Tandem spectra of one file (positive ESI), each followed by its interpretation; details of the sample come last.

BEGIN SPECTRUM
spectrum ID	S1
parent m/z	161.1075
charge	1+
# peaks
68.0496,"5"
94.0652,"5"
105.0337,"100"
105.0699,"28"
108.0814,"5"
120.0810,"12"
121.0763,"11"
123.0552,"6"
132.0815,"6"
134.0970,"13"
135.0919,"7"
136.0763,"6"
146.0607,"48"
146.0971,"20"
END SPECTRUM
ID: Ion formula probably C10H13N2+. Much of the strong signal is not assigned to this ion. tR 1.4 min.

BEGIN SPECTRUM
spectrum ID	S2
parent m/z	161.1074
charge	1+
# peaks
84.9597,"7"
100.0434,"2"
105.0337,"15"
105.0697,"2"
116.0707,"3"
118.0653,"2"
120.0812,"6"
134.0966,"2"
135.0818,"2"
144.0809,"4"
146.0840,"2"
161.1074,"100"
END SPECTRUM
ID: The ion is C10H13N2+. tR 1.4 min.

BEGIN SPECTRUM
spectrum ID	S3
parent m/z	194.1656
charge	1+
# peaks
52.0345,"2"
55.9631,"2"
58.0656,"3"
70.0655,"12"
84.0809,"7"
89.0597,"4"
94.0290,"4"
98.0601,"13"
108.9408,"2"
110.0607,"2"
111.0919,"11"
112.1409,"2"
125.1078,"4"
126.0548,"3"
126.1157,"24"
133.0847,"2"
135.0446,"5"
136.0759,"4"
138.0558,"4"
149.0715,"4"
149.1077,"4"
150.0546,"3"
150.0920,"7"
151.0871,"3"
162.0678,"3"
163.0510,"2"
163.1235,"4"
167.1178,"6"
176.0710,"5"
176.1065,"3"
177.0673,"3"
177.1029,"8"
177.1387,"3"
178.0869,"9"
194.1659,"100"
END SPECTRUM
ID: Ion formula probably C11H20N3+. The call may need more than this one scan. tR 1.4 min.

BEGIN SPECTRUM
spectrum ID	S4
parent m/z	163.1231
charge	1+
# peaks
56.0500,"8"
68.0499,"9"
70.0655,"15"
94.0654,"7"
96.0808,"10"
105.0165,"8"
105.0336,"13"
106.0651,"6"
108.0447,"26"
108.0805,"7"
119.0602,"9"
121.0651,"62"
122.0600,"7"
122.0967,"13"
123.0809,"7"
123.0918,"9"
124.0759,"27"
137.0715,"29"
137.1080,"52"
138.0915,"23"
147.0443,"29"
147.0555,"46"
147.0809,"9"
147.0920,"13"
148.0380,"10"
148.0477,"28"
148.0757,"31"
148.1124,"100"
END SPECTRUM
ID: The ion is C10H15N2+. Much of the strong signal is not assigned to this ion. tR 1.4 min.

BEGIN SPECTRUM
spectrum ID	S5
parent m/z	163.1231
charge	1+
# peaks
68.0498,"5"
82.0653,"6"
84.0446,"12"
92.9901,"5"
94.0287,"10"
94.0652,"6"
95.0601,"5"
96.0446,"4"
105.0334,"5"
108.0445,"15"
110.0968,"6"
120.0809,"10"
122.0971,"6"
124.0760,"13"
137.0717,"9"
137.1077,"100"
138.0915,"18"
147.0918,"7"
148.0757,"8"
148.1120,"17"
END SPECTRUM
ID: The ion is C10H15N2+. This scan alone may not settle the call. Confidence 0.94. tR 1.3 min.
Fragment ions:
68.0498 C4H6N+ loss of C6H9N
82.0653 C5H8N+ loss of C5H7N
94.0652 C6H8N+ loss of C4H7N
95.0601 C5H7N2+ loss of C5H8
110.0968 C7H12N+ loss of C3H3N
120.0809 C8H10N+ loss of C2H5N
122.0971 C8H12N+ loss of C2H3N
137.1077 C8H13N2+ loss of C2H2
147.0918 C9H11N2+ loss of CH4

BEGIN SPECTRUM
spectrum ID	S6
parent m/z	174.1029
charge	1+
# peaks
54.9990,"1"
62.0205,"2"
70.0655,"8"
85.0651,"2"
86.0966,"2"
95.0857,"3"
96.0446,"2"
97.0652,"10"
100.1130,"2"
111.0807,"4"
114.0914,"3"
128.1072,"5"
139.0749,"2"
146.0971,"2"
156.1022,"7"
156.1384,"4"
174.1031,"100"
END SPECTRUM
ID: Fragments with one fitting formula: 146.0971 C10H12N+, 111.0807 C7H11O+, 97.0652 C6H9O+, 95.0857 C7H11+, 86.0966 C5H12N+, 70.0655 C4H8N+. Often a marker: 86.0966 (leucine or isoleucine immonium), 70.0655 (proline immonium); isomers are possible. No confident formula. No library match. tR 1.4 min.

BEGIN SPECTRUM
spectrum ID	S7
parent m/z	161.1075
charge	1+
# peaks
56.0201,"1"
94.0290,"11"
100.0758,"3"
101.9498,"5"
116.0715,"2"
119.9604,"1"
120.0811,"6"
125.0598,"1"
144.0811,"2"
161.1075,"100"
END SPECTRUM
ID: Ion formula probably C10H13N2+. tR 1.4 min.

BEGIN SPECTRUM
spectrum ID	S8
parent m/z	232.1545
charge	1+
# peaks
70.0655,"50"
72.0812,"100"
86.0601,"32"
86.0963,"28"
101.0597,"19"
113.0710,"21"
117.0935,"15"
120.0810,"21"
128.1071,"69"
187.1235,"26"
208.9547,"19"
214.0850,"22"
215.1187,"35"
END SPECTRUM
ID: Precursor loses C6H10O4 to 86.0963. Formula candidates: C11H22NO4+ (score 0.54, explains 61%). Assuming C11H22NO4+: main product ions: 128.1071 C7H14NO+, 120.0810 C8H10N+, 101.0597 C5H9O2+, 86.0963 C5H12N+, 86.0601 C4H8NO+, 72.0812 C4H10N+, 70.0655 C4H8N+. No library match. tR 1.4 min.

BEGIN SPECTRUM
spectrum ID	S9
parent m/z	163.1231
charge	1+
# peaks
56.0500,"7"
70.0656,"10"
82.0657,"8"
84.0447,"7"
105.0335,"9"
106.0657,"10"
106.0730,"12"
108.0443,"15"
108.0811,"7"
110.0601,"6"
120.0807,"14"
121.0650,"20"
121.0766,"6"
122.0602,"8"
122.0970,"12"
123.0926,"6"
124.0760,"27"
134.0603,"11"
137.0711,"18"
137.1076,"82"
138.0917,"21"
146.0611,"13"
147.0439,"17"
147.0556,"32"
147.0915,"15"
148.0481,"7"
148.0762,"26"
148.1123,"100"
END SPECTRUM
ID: The ion is C10H15N2+. tR 1.4 min.

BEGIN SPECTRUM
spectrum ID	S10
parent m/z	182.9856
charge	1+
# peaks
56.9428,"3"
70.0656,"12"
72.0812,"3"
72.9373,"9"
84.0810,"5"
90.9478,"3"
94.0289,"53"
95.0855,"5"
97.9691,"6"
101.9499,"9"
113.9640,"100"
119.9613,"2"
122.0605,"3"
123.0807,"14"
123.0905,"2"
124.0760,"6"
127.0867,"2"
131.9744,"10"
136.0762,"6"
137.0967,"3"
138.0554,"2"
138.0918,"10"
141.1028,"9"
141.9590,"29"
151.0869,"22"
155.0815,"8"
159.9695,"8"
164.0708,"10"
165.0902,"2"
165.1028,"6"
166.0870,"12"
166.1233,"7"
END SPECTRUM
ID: Reads as iron adduct ion (FeC5H7N2O2+). Confidence 0.70. tR 1.4 min.

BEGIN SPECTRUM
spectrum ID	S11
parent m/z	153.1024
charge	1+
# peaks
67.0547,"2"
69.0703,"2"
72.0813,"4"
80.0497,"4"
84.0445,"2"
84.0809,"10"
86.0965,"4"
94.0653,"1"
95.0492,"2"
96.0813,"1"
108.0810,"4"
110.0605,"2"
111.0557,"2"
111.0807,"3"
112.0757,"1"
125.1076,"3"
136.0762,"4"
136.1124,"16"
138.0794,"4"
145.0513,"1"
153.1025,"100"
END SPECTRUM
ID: Likely formula C8H12N2O ([M+H]+, ion C8H13N2O+). Confidence 0.87. tR 1.3 min.
Fragment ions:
67.0547 C5H7+ loss of C3H6N2O
69.0703 C5H9+ loss of C3H4N2O
72.0813 C4H10N+ loss of C4H3NO
80.0497 C5H6N+ loss of C3H7NO
84.0445 C4H6NO+ loss of C4H7N
84.0809 C5H10N+ loss of C3H3NO
86.0965 C5H12N+ loss of C3HNO
94.0653 C6H8N+ loss of C2H5NO
95.0492 C6H7O+ loss of C2H6N2
96.0813 C6H10N+ loss of C2H3NO
108.0810 C7H10N+ loss of CH3NO
110.0605 C6H8NO+ loss of C2H5N
111.0557 C5H7N2O+ loss of C3H6
111.0807 C7H11O+ loss of CH2N2
112.0757 C6H10NO+ loss of C2H3N
125.1076 C7H13N2+ loss of CO
136.0762 C8H10NO+ loss of NH3
138.0794 C7H10N2O+•
153.1025 C8H13N2O+ (precursor)

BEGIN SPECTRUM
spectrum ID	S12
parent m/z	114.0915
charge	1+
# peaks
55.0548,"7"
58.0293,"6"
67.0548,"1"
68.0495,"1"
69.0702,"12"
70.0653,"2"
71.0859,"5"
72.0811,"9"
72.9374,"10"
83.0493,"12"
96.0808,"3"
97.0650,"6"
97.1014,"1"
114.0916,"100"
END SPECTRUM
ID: [M+H]+ of C6H11NO; best candidate, uncertain: Caprolactam, OC1=NCCCCC1. Confidence 0.55. tR 1.4 min.
Possible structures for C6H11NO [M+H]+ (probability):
Caprolactam, OC1=NCCCCC1 (0.55)
none of these (0.45)
Fragment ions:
55.0548 C4H7+ loss of C2H5NO
58.0293 C2H4NO+ loss of C4H8
67.0548 C5H7+ loss of CH5NO
68.0495 C4H6N+ loss of C2H6O
69.0702 C5H9+ loss of CH3NO
70.0653 C4H8N+ loss of C2H4O
71.0859 C5H11+ loss of HNCO
72.0811 C4H10N+ loss of C2H2O
83.0493 C5H7O+ loss of CH5N
96.0808 C6H10N+ loss of H2O
97.0650 C6H9O+ loss of NH3
114.0916 C6H12NO+ (precursor)

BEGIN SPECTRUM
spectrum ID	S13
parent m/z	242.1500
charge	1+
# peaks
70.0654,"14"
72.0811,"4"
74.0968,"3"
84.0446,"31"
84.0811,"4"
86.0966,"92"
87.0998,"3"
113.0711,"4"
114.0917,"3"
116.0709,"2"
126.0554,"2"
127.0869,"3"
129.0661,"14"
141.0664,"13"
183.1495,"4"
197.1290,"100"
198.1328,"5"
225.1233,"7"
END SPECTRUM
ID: [M+H]+ of C11H19N3O3; a weak lead is CC(C)CC1NC(=O)C(CCC(N)=O)NC1=O or something close to it. Likely class: Carboxylic acids and derivatives. Confidence 0.50. tR 1.4 min.
Possible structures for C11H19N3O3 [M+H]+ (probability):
CC(C)CC1NC(=O)C(CCC(N)=O)NC1=O (0.50)
CC(C)CC(NC(=O)C1CCC(=O)N1)C(N)=O (0.14)
none of these (0.36)
Fragment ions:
70.0654 C4H8N+
72.0811 C4H10N+
84.0446 C4H6NO+
84.0811 C5H10N+
86.0966 C5H12N+
113.0711 C5H9N2O+
129.0661 C5H9N2O2+
141.0664 C6H9N2O2+
183.1495 C10H19N2O+ loss of CHNO2
197.1290 C10H17N2O2+ loss of CH3NO
225.1233 C11H17N2O3+ loss of NH3

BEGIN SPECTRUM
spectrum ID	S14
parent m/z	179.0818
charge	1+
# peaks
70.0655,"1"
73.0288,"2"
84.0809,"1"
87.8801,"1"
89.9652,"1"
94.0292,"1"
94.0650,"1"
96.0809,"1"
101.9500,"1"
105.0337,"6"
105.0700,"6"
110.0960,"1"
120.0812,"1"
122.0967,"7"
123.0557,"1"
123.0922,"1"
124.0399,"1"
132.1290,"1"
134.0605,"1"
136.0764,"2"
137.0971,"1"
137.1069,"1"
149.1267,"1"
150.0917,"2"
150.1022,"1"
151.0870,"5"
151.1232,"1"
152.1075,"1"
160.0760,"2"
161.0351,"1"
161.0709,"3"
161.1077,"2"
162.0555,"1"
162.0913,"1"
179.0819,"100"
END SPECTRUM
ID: Ion formula probably C9H11N2O2+. Confidence 0.82. tR 1.4 min.
Fragment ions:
70.0655 C4H8N+
73.0288 C3H5O2+
94.0292 C5H4NO+ loss of C4H7NO
94.0650 C6H8N+ loss of C3H3NO2
96.0809 C6H10N+ loss of C3HNO2
105.0337 C7H5O+ loss of C2H6N2O
105.0700 C8H9+ loss of CH2N2O2
120.0812 C8H10N+ loss of CHNO2
123.0557 C6H7N2O+ loss of C3H4O
123.0922 C7H11N2+ loss of C2O2
124.0399 C6H6NO2+ loss of C3H5N
134.0605 C8H8NO+ loss of CH3NO
136.0764 C8H10NO+ loss of HNCO
151.0870 C8H11N2O+ loss of CO
161.0709 C9H9N2O+ loss of H2O
162.0555 C9H8NO2+ loss of NH3
179.0819 C9H11N2O2+ (precursor)

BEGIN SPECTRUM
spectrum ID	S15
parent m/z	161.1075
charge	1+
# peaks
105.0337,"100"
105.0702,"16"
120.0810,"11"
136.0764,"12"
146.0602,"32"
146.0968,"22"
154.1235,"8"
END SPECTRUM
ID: Ion formula probably C10H13N2+. Much of the strong signal is not assigned to this ion. tR 1.4 min.

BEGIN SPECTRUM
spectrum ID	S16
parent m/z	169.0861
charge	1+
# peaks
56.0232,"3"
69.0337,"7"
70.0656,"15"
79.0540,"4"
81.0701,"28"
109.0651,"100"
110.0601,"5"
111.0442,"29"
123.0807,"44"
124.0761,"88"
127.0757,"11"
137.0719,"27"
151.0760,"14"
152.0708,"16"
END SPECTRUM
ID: Precursor loses H2O to 151.0760, C2H2O to 127.0757, CH2O2 to 123.0807, C2H4O2 to 109.0651. Fragments with one fitting formula: 151.0760 C9H11O2+, 127.0757 C7H11O2+, 124.0761 C7H10NO+, 123.0807 C8H11O+, 111.0442 C6H7O2+, 109.0651 C7H9O+, 81.0701 C6H9+, 69.0337 C4H5O+. No confident formula. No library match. tR 1.5 min.

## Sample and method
Source: Homo sapiens
Instrument: Q Exactive
Method: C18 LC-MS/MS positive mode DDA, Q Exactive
Treatment: hydrogen peroxide bleaching
Material: tooth crown (enamel and dentin)
Study: phase 3 300 human teeth samples
Keywords: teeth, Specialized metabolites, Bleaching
